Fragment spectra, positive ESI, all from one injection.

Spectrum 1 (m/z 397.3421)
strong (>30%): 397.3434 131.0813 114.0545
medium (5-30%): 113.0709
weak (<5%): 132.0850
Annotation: C23H45N2O3+; most likely C23H44N2O3 as [M+H]+. No structure assigned. Confidence 0.79. Elutes at 7.3 min.
Candidates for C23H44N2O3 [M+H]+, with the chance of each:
- 0.16 CCCCCCCCCCCCCCCCCC(=O)NCCN1CCOC1=O (in silico)
- 0.84 something else
Assigned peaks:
- 113.0709 = C5H9N2O+
- 114.0545 = C5H8NO2+
- 131.0813 = C5H11N2O2+
- 397.3434 = C23H45N2O3+ precursor

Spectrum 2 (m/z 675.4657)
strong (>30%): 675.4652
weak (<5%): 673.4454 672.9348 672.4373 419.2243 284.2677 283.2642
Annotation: Tentative composition C34H68NaO11+. Elutes at 7.3 min.

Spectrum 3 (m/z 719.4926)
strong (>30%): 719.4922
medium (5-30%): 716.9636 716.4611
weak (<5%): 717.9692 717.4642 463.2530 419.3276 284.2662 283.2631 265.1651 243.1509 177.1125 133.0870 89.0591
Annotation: Tentative composition C36H72NaO12+. Elutes at 7.3 min.
